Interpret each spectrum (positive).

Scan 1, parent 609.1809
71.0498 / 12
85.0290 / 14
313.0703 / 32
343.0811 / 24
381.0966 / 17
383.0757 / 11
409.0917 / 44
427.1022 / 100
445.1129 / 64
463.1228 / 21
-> [M+H]+ of C28H32O15; a weak lead is COc1cc2oc(-c3ccc(O)c(O)c3)cc(=O)c2c(O)c1C1OC(CO)C(O)C(O)C1OC1OC(C)C(O)C(O)C1O or something close to it. Eluted at 5.1 min.
Peak assignments: m/z 463.1228 C22H23O11+ | m/z 445.1129 C22H21O10+ | m/z 427.1022 C22H19O9+ | m/z 383.0757 C20H15O8+ | m/z 381.0966 C21H17O7+ | m/z 343.0811 C18H15O7+ | m/z 313.0703 C17H13O6+ | m/z 85.0290 C4H5O2+ | m/z 71.0498 C4H7O+

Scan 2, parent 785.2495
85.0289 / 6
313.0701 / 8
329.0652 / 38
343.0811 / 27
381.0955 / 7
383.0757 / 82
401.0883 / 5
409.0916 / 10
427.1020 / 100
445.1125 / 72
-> C35H45O20+; most likely C35H44O20 as [M+H]+. No structure assigned. Eluted at 5.3 min.
Peak assignments: m/z 445.1125 C22H21O10+ | m/z 427.1020 C22H19O9+ | m/z 409.0916 C22H17O8+ | m/z 401.0883 C20H17O9+ | m/z 383.0757 C20H15O8+ | m/z 381.0955 C21H17O7+ | m/z 343.0811 C18H15O7+ | m/z 329.0652 C17H13O7+ | m/z 313.0701 C17H13O6+ | m/z 85.0289 C4H5O2+

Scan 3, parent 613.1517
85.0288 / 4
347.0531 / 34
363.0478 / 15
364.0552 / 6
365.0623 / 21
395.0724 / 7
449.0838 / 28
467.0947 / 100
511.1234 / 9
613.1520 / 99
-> [M+Na]+ of C28H30O14; a weak lead is 3'-O-Methylmaysin, COc1cc(-c2cc(=O)c3c(O)c(C4OC(C)C(=O)C(O)C4OC4OC(C)C(O)C(O)C4O)c(O)cc3o2)ccc1O or something close to it. Eluted at 5.3 min.
Peak assignments: m/z 613.1520 precursor | m/z 467.0947 C22H20NaO10+ | m/z 449.0838 C22H18NaO9+ | m/z 395.0724 C19H16NaO8+ | m/z 365.0623 C18H14NaO7+ | m/z 363.0478 C18H12NaO7+ | m/z 347.0531 C18H12NaO6+ | m/z 85.0288 C4H5O2+

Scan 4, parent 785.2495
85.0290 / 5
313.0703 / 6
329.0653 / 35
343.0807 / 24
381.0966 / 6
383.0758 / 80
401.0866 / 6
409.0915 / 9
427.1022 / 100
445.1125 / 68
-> C35H45O20+; most likely C35H44O20 as [M+H]+. No structure assigned. Eluted at 5.2 min.
Peak assignments: m/z 445.1125 C22H21O10+ | m/z 427.1022 C22H19O9+ | m/z 409.0915 C22H17O8+ | m/z 401.0866 C20H17O9+ | m/z 383.0758 C20H15O8+ | m/z 381.0966 C21H17O7+ | m/z 343.0807 C18H15O7+ | m/z 329.0653 C17H13O7+ | m/z 313.0703 C17H13O6+ | m/z 85.0290 C4H5O2+

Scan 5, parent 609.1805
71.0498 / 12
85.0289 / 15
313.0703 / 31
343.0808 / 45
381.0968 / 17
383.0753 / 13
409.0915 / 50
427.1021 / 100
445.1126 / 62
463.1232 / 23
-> [M+H]+ of C28H32O15; a weak lead is COc1cc2oc(-c3ccc(O)c(O)c3)cc(=O)c2c(O)c1C1OC(CO)C(O)C(O)C1OC1OC(C)C(O)C(O)C1O or something close to it. Class: Flavonoids. Eluted at 5.2 min.
Peak assignments: m/z 463.1232 C22H23O11+ | m/z 445.1126 C22H21O10+ | m/z 427.1021 C22H19O9+ | m/z 383.0753 C20H15O8+ | m/z 381.0968 C21H17O7+ | m/z 343.0808 C18H15O7+ | m/z 313.0703 C17H13O6+ | m/z 85.0289 C4H5O2+ | m/z 71.0498 C4H7O+

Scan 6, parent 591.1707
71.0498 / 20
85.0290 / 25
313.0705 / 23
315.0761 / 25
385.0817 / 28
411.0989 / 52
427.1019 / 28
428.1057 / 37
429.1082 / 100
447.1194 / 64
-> The ion is C28H31O14+. A better scan would help confirm this. Much of the strong signal is not assigned to this ion. Eluted at 5.3 min.

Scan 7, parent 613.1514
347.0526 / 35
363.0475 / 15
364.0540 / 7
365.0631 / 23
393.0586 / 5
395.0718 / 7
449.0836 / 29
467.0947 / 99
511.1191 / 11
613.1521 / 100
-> [M+Na]+ of C28H30O14; a weak lead is 3'-O-Methylmaysin, COc1cc(-c2cc(=O)c3c(O)c(C4OC(C)C(=O)C(O)C4OC4OC(C)C(O)C(O)C4O)c(O)cc3o2)ccc1O or something close to it. Eluted at 5.3 min.
Peak assignments: m/z 613.1521 precursor | m/z 511.1191 C24H24NaO11+ | m/z 467.0947 C22H20NaO10+ | m/z 449.0836 C22H18NaO9+ | m/z 393.0586 C19H14NaO8+ | m/z 365.0631 C18H14NaO7+ | m/z 363.0475 C18H12NaO7+ | m/z 347.0526 C18H12NaO6+

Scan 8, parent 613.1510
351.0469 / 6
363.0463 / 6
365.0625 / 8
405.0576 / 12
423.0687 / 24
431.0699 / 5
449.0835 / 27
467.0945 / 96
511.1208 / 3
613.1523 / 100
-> [M+Na]+ of C28H30O14; a weak lead is 3'-O-Methylmaysin, COc1cc(-c2cc(=O)c3c(O)c(C4OC(C)C(=O)C(O)C4OC4OC(C)C(O)C(O)C4O)c(O)cc3o2)ccc1O or something close to it. Eluted at 5.2 min.
Peak assignments: m/z 613.1523 precursor | m/z 467.0945 C22H20NaO10+ | m/z 449.0835 C22H18NaO9+ | m/z 423.0687 C20H16NaO9+ | m/z 405.0576 C20H14NaO8+ | m/z 365.0625 C18H14NaO7+ | m/z 363.0463 C18H12NaO7+ | m/z 351.0469 C17H12NaO7+

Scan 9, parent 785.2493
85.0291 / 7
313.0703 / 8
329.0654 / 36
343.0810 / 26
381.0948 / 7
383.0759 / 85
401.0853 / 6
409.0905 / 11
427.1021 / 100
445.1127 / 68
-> C35H45O20+; most likely C35H44O20 as [M+H]+. No structure assigned. Eluted at 5.2 min.
Peak assignments: m/z 445.1127 C22H21O10+ | m/z 427.1021 C22H19O9+ | m/z 409.0905 C22H17O8+ | m/z 401.0853 C20H17O9+ | m/z 383.0759 C20H15O8+ | m/z 343.0810 C18H15O7+ | m/z 329.0654 C17H13O7+ | m/z 313.0703 C17H13O6+ | m/z 85.0291 C4H5O2+

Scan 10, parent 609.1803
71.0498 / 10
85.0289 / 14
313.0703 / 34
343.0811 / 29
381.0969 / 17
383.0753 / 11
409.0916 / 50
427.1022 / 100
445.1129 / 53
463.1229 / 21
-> [M+H]+ of C28H32O15; a weak lead is COc1cc2oc(-c3ccc(O)c(O)c3)cc(=O)c2c(O)c1C1OC(CO)C(O)C(O)C1OC1OC(C)C(O)C(O)C1O or something close to it. Eluted at 5.1 min.
Peak assignments: m/z 463.1229 C22H23O11+ | m/z 445.1129 C22H21O10+ | m/z 427.1022 C22H19O9+ | m/z 383.0753 C20H15O8+ | m/z 381.0969 C21H17O7+ | m/z 343.0811 C18H15O7+ | m/z 313.0703 C17H13O6+ | m/z 85.0289 C4H5O2+ | m/z 71.0498 C4H7O+

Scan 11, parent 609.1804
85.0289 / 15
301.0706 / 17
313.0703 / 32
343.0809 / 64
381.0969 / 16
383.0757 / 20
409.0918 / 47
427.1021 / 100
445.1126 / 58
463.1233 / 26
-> [M+H]+ of C28H32O15; a weak lead is COc1cc2oc(-c3ccc(O)c(O)c3)cc(=O)c2c(O)c1C1OC(CO)C(O)C(O)C1OC1OC(C)C(O)C(O)C1O or something close to it. Eluted at 5.3 min.
Peak assignments: m/z 463.1233 C22H23O11+ | m/z 445.1126 C22H21O10+ | m/z 427.1021 C22H19O9+ | m/z 383.0757 C20H15O8+ | m/z 381.0969 C21H17O7+ | m/z 343.0809 C18H15O7+ | m/z 313.0703 C17H13O6+ | m/z 301.0706 C16H13O6+ | m/z 85.0289 C4H5O2+

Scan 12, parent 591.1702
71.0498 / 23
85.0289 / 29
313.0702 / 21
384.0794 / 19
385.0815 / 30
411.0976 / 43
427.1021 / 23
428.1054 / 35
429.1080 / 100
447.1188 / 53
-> The ion is C28H31O14+. A better scan would help confirm this. Much of the strong signal is not assigned to this ion. Eluted at 5.2 min.

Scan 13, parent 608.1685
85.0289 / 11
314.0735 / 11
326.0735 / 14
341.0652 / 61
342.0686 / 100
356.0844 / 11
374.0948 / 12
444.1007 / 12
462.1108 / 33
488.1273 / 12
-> The ion is C28H31O15+. What was isolated is the M+1 isotope of that ion. Eluted at 5.3 min.

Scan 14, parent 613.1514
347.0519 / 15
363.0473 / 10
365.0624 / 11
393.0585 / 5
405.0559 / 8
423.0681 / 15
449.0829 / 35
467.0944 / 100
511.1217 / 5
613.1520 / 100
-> [M+Na]+ of C28H30O14; a weak lead is 3'-O-Methylmaysin, COc1cc(-c2cc(=O)c3c(O)c(C4OC(C)C(=O)C(O)C4OC4OC(C)C(O)C(O)C4O)c(O)cc3o2)ccc1O or something close to it. Eluted at 5.2 min.
Peak assignments: m/z 613.1520 precursor | m/z 467.0944 C22H20NaO10+ | m/z 449.0829 C22H18NaO9+ | m/z 423.0681 C20H16NaO9+ | m/z 393.0585 C19H14NaO8+ | m/z 365.0624 C18H14NaO7+ | m/z 363.0473 C18H12NaO7+ | m/z 347.0519 C18H12NaO6+

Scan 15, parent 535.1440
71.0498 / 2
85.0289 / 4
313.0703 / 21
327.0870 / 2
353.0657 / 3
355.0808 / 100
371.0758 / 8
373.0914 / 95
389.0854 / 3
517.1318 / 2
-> C25H27O13+; most likely C25H26O13 as [M+H]+. No structure assigned. Eluted at 5.1 min.
Peak assignments: m/z 373.0914 C19H17O8+ | m/z 371.0758 C19H15O8+ | m/z 355.0808 C19H15O7+ | m/z 313.0703 C17H13O6+ | m/z 85.0289 C4H5O2+

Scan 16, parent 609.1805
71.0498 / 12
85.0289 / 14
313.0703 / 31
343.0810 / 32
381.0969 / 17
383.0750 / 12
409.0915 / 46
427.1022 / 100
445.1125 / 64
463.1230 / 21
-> [M+H]+ of C28H32O15; a weak lead is COc1cc2oc(-c3ccc(O)c(O)c3)cc(=O)c2c(O)c1C1OC(CO)C(O)C(O)C1OC1OC(C)C(O)C(O)C1O or something close to it. Class: Flavonoids. Eluted at 5.3 min.
Peak assignments: m/z 463.1230 C22H23O11+ | m/z 445.1125 C22H21O10+ | m/z 427.1022 C22H19O9+ | m/z 383.0750 C20H15O8+ | m/z 381.0969 C21H17O7+ | m/z 343.0810 C18H15O7+ | m/z 313.0703 C17H13O6+ | m/z 85.0289 C4H5O2+ | m/z 71.0498 C4H7O+

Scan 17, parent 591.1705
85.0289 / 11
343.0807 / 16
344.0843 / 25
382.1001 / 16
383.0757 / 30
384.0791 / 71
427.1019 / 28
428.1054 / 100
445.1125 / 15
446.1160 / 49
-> C28H31O14+; most likely C28H30O14 as [M+H]+. No structure assigned. Much of the strong signal is not assigned to this ion. Eluted at 5.2 min.

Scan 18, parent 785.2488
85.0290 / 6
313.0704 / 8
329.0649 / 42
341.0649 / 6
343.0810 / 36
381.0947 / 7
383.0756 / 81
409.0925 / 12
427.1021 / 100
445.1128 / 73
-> C35H45O20+; most likely C35H44O20 as [M+H]+. No structure assigned. Class: Flavonoids. Eluted at 5.3 min.
Peak assignments: m/z 445.1128 C22H21O10+ | m/z 427.1021 C22H19O9+ | m/z 409.0925 C22H17O8+ | m/z 383.0756 C20H15O8+ | m/z 343.0810 C18H15O7+ | m/z 341.0649 C18H13O7+ | m/z 329.0649 C17H13O7+ | m/z 313.0704 C17H13O6+ | m/z 85.0290 C4H5O2+

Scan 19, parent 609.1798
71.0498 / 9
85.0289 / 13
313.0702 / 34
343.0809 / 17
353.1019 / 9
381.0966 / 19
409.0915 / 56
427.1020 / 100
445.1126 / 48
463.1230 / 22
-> [M+H]+ of C28H32O15; a weak lead is COc1cc2oc(-c3ccc(O)c(O)c3)cc(=O)c2c(O)c1C1OC(CO)C(O)C(O)C1OC1OC(C)C(O)C(O)C1O or something close to it. Eluted at 5.2 min.
Peak assignments: m/z 463.1230 C22H23O11+ | m/z 445.1126 C22H21O10+ | m/z 427.1020 C22H19O9+ | m/z 381.0966 C21H17O7+ | m/z 353.1019 C20H17O6+ | m/z 343.0809 C18H15O7+ | m/z 313.0702 C17H13O6+ | m/z 85.0289 C4H5O2+ | m/z 71.0498 C4H7O+

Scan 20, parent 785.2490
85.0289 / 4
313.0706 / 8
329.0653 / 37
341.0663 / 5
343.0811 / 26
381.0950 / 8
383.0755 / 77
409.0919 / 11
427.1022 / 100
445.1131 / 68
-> C35H45O20+; most likely C35H44O20 as [M+H]+. No structure assigned. Eluted at 5.3 min.
Peak assignments: m/z 445.1131 C22H21O10+ | m/z 427.1022 C22H19O9+ | m/z 409.0919 C22H17O8+ | m/z 383.0755 C20H15O8+ | m/z 343.0811 C18H15O7+ | m/z 341.0663 C18H13O7+ | m/z 329.0653 C17H13O7+ | m/z 313.0706 C17H13O6+

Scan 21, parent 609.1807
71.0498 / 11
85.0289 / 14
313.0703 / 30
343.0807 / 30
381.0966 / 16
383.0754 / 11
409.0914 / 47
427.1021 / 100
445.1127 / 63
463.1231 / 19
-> [M+H]+ of C28H32O15; a weak lead is COc1cc2oc(-c3ccc(O)c(O)c3)cc(=O)c2c(O)c1C1OC(CO)C(O)C(O)C1OC1OC(C)C(O)C(O)C1O or something close to it. Eluted at 5.3 min.
Peak assignments: m/z 463.1231 C22H23O11+ | m/z 445.1127 C22H21O10+ | m/z 427.1021 C22H19O9+ | m/z 383.0754 C20H15O8+ | m/z 381.0966 C21H17O7+ | m/z 343.0807 C18H15O7+ | m/z 313.0703 C17H13O6+ | m/z 85.0289 C4H5O2+ | m/z 71.0498 C4H7O+

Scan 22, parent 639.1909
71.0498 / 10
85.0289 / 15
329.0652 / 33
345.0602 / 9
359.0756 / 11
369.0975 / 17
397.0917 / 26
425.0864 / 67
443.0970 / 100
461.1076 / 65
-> [M+H]+ of C29H34O16; a weak lead is Demethoxycentaureidin 7-O-rutinoside, COc1cc(-c2cc(=O)c3c(O)c(OC)c(OC4OC(COC5OC(C)C(O)C(O)C5O)C(O)C(O)C4O)cc3o2)ccc1O or something close to it. Eluted at 5.2 min.
Peak assignments: m/z 461.1076 C22H21O11+ | m/z 443.0970 C22H19O10+ | m/z 397.0917 C21H17O8+ | m/z 369.0975 C20H17O7+ | m/z 359.0756 C18H15O8+ | m/z 345.0602 C17H13O8+ | m/z 329.0652 C17H13O7+ | m/z 85.0289 C4H5O2+ | m/z 71.0498 C4H7O+

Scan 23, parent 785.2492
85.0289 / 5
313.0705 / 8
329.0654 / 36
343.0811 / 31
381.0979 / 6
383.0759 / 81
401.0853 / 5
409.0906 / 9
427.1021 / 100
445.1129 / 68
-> C35H45O20+; most likely C35H44O20 as [M+H]+. No structure assigned. Eluted at 5.2 min.
Peak assignments: m/z 445.1129 C22H21O10+ | m/z 427.1021 C22H19O9+ | m/z 409.0906 C22H17O8+ | m/z 401.0853 C20H17O9+ | m/z 383.0759 C20H15O8+ | m/z 381.0979 C21H17O7+ | m/z 343.0811 C18H15O7+ | m/z 329.0654 C17H13O7+ | m/z 313.0705 C17H13O6+ | m/z 85.0289 C4H5O2+

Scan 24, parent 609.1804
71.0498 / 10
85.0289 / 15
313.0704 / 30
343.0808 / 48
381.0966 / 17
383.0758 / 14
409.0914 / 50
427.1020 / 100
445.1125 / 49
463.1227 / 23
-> [M+H]+ of C28H32O15; a weak lead is COc1cc2oc(-c3ccc(O)c(O)c3)cc(=O)c2c(O)c1C1OC(CO)C(O)C(O)C1OC1OC(C)C(O)C(O)C1O or something close to it. Class: Flavonoids. Eluted at 5.2 min.
Peak assignments: m/z 463.1227 C22H23O11+ | m/z 445.1125 C22H21O10+ | m/z 427.1020 C22H19O9+ | m/z 383.0758 C20H15O8+ | m/z 381.0966 C21H17O7+ | m/z 343.0808 C18H15O7+ | m/z 313.0704 C17H13O6+ | m/z 85.0289 C4H5O2+ | m/z 71.0498 C4H7O+

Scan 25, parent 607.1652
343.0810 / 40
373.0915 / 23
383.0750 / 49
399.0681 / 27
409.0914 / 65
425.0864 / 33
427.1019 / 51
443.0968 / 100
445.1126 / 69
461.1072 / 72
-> C28H31O15+; most likely C28H30O15 as [M+H]+. No structure assigned. Eluted at 5.1 min.
Peak assignments: m/z 461.1072 C22H21O11+ | m/z 445.1126 C22H21O10+ | m/z 443.0968 C22H19O10+ | m/z 427.1019 C22H19O9+ | m/z 425.0864 C22H17O9+ | m/z 409.0914 C22H17O8+ | m/z 383.0750 C20H15O8+ | m/z 373.0915 C19H17O8+ | m/z 343.0810 C18H15O7+

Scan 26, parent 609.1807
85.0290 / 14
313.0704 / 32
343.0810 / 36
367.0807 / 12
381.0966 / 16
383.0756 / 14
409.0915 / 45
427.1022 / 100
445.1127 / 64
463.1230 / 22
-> [M+H]+ of C28H32O15; a weak lead is COc1cc2oc(-c3ccc(O)c(O)c3)cc(=O)c2c(O)c1C1OC(CO)C(O)C(O)C1OC1OC(C)C(O)C(O)C1O or something close to it. Class: Flavonoids. Eluted at 5.1 min.
Peak assignments: m/z 463.1230 C22H23O11+ | m/z 445.1127 C22H21O10+ | m/z 427.1022 C22H19O9+ | m/z 383.0756 C20H15O8+ | m/z 381.0966 C21H17O7+ | m/z 367.0807 C20H15O7+ | m/z 343.0810 C18H15O7+ | m/z 313.0704 C17H13O6+ | m/z 85.0290 C4H5O2+

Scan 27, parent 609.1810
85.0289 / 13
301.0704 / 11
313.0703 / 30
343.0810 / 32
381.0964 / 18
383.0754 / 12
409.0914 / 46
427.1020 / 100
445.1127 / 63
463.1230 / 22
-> [M+H]+ of C28H32O15; a weak lead is COc1cc2oc(-c3ccc(O)c(O)c3)cc(=O)c2c(O)c1C1OC(CO)C(O)C(O)C1OC1OC(C)C(O)C(O)C1O or something close to it. Class: Flavonoids. Eluted at 5.2 min.
Peak assignments: m/z 463.1230 C22H23O11+ | m/z 445.1127 C22H21O10+ | m/z 427.1020 C22H19O9+ | m/z 383.0754 C20H15O8+ | m/z 381.0964 C21H17O7+ | m/z 343.0810 C18H15O7+ | m/z 313.0703 C17H13O6+ | m/z 301.0704 C16H13O6+ | m/z 85.0289 C4H5O2+

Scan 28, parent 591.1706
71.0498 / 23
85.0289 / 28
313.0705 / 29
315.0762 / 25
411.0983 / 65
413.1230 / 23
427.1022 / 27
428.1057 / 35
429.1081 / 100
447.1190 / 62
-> The ion is C28H31O14+. A better scan would help confirm this. Much of the strong signal is not assigned to this ion. Eluted at 5.3 min.

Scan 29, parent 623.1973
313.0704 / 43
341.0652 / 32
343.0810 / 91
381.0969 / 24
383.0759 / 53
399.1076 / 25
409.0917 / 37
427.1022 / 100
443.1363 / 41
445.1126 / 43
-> C29H35O15+; most likely C29H34O15 as [M+H]+. No structure assigned. A better scan would help confirm this. Eluted at 5.3 min.
Peak assignments: m/z 445.1126 C22H21O10+ | m/z 443.1363 C23H23O9+ | m/z 427.1022 C22H19O9+ | m/z 399.1076 C21H19O8+ | m/z 383.0759 C20H15O8+ | m/z 381.0969 C21H17O7+ | m/z 343.0810 C18H15O7+ | m/z 341.0652 C18H13O7+ | m/z 313.0704 C17H13O6+

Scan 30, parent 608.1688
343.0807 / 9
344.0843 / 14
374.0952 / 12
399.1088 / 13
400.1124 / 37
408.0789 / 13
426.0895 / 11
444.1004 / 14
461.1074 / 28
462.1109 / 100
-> The ion is C28H31O15+. What was isolated is the M+1 isotope of that ion. Eluted at 5.1 min.

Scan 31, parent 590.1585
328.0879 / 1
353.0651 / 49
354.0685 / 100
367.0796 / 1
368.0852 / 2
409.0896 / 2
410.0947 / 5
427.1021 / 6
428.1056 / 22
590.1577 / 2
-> The ion is C28H29O14+. What was isolated is the M+1 isotope of that ion. Eluted at 5.3 min.

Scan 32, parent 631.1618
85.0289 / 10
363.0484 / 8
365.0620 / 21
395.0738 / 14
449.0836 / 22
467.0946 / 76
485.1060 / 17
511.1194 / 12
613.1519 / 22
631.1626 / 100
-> [M+Na]+ of C28H32O15; a weak lead is COc1cc(-c2cc(=O)c3c(O)c(C4OC(CO)C(O)C(O)C4OC4OC(C)C(O)C(O)C4O)c(O)cc3o2)ccc1O or something close to it. Eluted at 5.2 min.
Peak assignments: m/z 631.1626 precursor | m/z 613.1519 C28H30NaO14+ | m/z 511.1194 C24H24NaO11+ | m/z 485.1060 C22H22NaO11+ | m/z 467.0946 C22H20NaO10+ | m/z 449.0836 C22H18NaO9+ | m/z 395.0738 C19H16NaO8+ | m/z 365.0620 C18H14NaO7+ | m/z 363.0484 C18H12NaO7+ | m/z 85.0289 C4H5O2+

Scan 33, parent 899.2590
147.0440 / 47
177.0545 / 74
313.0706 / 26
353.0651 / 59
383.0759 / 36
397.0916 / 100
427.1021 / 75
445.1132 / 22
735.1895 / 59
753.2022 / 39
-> Tentative composition C43H47O21+. This ion alone may not settle the call. Eluted at 5.1 min.
Peak assignments: m/z 753.2022 C37H37O17+ | m/z 735.1895 C37H35O16+ | m/z 445.1132 C22H21O10+ | m/z 427.1021 C22H19O9+ | m/z 397.0916 C21H17O8+ | m/z 383.0759 C20H15O8+ | m/z 353.0651 C19H13O7+ | m/z 313.0706 C17H13O6+ | m/z 177.0545 C10H9O3+ | m/z 147.0440 C9H7O2+

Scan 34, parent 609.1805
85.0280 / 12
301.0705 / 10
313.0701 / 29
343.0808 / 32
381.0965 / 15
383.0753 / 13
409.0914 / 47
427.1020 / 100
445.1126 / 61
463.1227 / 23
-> [M+H]+ of C28H32O15; a weak lead is COc1cc2oc(-c3ccc(O)c(O)c3)cc(=O)c2c(O)c1C1OC(CO)C(O)C(O)C1OC1OC(C)C(O)C(O)C1O or something close to it. Eluted at 5.2 min.
Peak assignments: m/z 463.1227 C22H23O11+ | m/z 445.1126 C22H21O10+ | m/z 427.1020 C22H19O9+ | m/z 383.0753 C20H15O8+ | m/z 381.0965 C21H17O7+ | m/z 343.0808 C18H15O7+ | m/z 313.0701 C17H13O6+ | m/z 301.0705 C16H13O6+ | m/z 85.0280 C4H5O2+

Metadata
Sample origin: Senna hebecarpa
Mass spectrometer: Orbitrap Fusion
This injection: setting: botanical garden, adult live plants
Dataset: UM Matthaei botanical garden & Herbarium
Keywords: Plant peptides
